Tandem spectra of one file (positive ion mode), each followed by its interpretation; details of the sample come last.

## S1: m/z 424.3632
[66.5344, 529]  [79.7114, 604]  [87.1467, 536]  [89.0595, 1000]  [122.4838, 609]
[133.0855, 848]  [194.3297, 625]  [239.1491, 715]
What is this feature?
[M+NH4]+ of C22H46O6; a weak lead is Laureth-5, CCCCCCCCCCCCOCCOCCOCCOCCOCCO or something close to it. Some main peaks are unassigned, so the spectrum may be mixed. Elutes at 26.0 min. Energy setting: 30.

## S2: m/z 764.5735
[81.4338, 44]  [92.4247, 34]  [102.1275, 1000][C6H16N+]  [119.3870, 36]  [127.3528, 43]
[127.8647, 48]  [632.3341, 42]
What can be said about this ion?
Ion formula probably C37H82NO14+. Another ion of the same compound would help confirm this. Estimated probability 0.65. Elutes at 25.9 min. Energy setting: 30.

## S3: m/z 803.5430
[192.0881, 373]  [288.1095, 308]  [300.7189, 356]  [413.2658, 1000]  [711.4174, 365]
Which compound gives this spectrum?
Ion formula probably C48H76NaO8+. Elutes at 26.1 min. Energy setting: 30.

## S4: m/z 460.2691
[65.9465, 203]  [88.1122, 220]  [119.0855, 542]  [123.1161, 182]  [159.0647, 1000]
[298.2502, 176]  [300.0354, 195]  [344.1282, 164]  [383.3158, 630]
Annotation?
By mass alone: 159.0647 C7H11O4+, 123.1161 C9H15+, 119.0855 C9H11+, 88.1122 C5H14N+. No confident formula. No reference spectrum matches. The spectrum may be mixed. Elutes at 26.3 min. Energy setting: 30.

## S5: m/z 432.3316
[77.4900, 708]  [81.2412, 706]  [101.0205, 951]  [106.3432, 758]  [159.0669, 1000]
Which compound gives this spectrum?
The ion is C23H46NO6+. This scan alone may not settle the call. Some main peaks are unassigned, so the spectrum may be mixed. The spectrum may be mixed. Elutes at 26.3 min. Energy setting: 30.

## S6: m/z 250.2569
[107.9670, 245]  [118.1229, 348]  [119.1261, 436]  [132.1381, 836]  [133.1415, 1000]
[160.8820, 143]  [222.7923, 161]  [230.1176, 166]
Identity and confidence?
No confident formula. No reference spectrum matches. The spectrum may be mixed. Elutes at 25.7 min. Energy setting: 30.

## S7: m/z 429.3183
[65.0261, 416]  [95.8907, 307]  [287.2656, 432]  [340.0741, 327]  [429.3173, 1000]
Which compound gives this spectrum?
The ion is C22H46NaO6+. Another ion of the same compound would help confirm this. Some main peaks are unassigned, so the spectrum may be mixed. Elutes at 25.9 min. Energy setting: 30.

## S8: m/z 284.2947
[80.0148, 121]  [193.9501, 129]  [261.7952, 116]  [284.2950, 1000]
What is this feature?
Ion formula probably C18H38NO+. Elutes at 26.3 min. Energy setting: 30.

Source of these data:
Acquired on: Thermo Orbitrap ID-X Tribrid
Run details: run type: pooled QC; method: positive mode lipidomics, C18; chromatography: Reversed phase; Thermo Accucore Vanquish C18+ UHPLC (100 x 2.1mm, 1.5um); material: Worms
Study: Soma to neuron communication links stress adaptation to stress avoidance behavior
